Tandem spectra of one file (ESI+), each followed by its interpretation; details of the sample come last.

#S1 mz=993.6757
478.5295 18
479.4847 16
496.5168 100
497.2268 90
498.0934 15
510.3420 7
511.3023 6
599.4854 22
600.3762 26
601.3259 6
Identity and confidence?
Ion formula probably C48H101N2O14P2+. The selected precursor is its M+2 isotope peak. Retention time: 444 s.

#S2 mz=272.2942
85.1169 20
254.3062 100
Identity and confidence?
Ion formula probably C17H38NO+. Much of the strong signal is not assigned to this ion. Retention time: 447 s.

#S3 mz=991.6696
478.2929 17
496.2784 100 C19H48NO9P2+
510.3084 6
599.3757 28
What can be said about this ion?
Ion formula C48H101N2O14P2+; adduct and structure open. This scan alone may not settle the call. (p = 0.96). Retention time: 452 s.

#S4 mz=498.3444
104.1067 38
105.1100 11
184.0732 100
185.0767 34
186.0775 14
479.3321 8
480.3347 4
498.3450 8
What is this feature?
Ion formula probably C24H51NO7P+. The selected precursor is its M+2 isotope peak. (p = 0.84). Retention time: 452 s.

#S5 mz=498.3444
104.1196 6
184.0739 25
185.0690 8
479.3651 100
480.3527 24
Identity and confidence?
Ion formula probably C24H51NO7P+. The selected precursor is its M+2 isotope peak. Retention time: 452 s.

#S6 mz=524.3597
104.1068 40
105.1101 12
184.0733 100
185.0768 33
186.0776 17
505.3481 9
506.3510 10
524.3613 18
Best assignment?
Ion formula probably C26H53NO7P+. Likely class: Glycerophospholipids. The selected precursor is its M+2 isotope peak. (p = 0.89). Retention time: 456 s.

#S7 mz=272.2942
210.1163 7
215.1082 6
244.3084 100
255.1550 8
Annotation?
Ion formula C17H38NO+; adduct and structure open. This scan alone may not settle the call. Retention time: 462 s.

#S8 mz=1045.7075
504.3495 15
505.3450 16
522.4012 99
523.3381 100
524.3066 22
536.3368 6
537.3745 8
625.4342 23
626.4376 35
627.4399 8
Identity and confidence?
Ion formula probably C52H105N2O14P2+. The selected precursor is its M+2 isotope peak. Retention time: 462 s.

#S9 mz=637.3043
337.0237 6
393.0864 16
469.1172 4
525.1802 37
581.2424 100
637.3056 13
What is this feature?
Formula candidates: C29H49O15+ (96% of fragment height). If right, neutral C29H48O15, [M+H]+. Under C29H49O15+: main product ions: 581.2424 C25H41O15+, 525.1802 C21H33O15+, 469.1172 C17H25O15+, 393.0864 C11H21O15+, 337.0237 C7H13O15+. Losses from the precursor: C4H8 to 581.2424. Retention time: 474 s.

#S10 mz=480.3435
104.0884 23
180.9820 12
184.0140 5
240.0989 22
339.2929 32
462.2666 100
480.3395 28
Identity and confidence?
Ion formula probably C24H51NO6P+. This scan alone may not settle the call. Much of the strong signal is not assigned to this ion. Retention time: 478 s.

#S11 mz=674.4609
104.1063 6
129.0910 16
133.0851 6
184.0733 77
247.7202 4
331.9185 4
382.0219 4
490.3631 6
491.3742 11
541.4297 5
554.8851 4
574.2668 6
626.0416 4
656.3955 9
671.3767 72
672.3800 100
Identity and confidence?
Fragments with one fitting formula: 129.0910 C7H13O2+, 104.1063 C5H14NO+. Retention time: 481 s.

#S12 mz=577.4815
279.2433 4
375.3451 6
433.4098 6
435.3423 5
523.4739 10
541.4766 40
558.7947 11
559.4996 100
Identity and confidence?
Ion formula C36H65O5+; adduct and structure open. This scan alone may not settle the call. Much of the strong signal is not assigned to this ion. Retention time: 486 s.

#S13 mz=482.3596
104.1068 100 C5H14NO+
184.0734 20 C5H15NO4P+
482.3599 59 C24H53NO6P+ (precursor)
What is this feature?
Probably LPC O-16:0, C24H52NO6P, as [M+H]+. (p = 0.84). Retention time: 492 s.

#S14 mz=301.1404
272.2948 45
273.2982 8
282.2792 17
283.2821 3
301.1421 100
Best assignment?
Ion formula probably C16H22NaO4+. Another ion of the same compound would help confirm this. Retention time: 493 s.

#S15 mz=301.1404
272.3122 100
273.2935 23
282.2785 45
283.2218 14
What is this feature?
Ion formula probably C16H22NaO4+. Another ion of the same compound would help confirm this. Much of the strong signal is not assigned to this ion. Retention time: 493 s.

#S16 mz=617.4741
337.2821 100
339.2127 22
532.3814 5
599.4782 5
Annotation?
Ion formula probably C36H66NaO6+. This scan alone may not settle the call. Retention time: 496 s.

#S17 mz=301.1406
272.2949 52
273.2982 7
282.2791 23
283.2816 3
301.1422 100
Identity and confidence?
Ion formula C16H22NaO4+; adduct and structure open. Another ion of the same compound would help confirm this. Retention time: 509 s.

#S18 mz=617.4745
335.2195 1 C18H32NaO4+
337.2351 13 C18H34NaO4+
339.2504 14 C18H36NaO4+
617.4743 100 C36H66NaO6+ (precursor)
What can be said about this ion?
Ion formula probably C36H66NaO6+. (p = 0.68). Retention time: 510 s.

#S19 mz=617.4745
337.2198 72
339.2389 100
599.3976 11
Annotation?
Ion formula probably C36H66NaO6+. This scan alone may not settle the call. Retention time: 511 s.

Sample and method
Species: Homo sapiens
Study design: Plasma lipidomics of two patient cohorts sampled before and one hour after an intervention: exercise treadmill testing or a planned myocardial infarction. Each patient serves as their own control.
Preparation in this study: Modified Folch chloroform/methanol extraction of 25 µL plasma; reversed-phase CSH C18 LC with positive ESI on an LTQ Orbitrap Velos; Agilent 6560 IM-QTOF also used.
Material: plasma
Extract: modified Folch chloroform/methanol
Method: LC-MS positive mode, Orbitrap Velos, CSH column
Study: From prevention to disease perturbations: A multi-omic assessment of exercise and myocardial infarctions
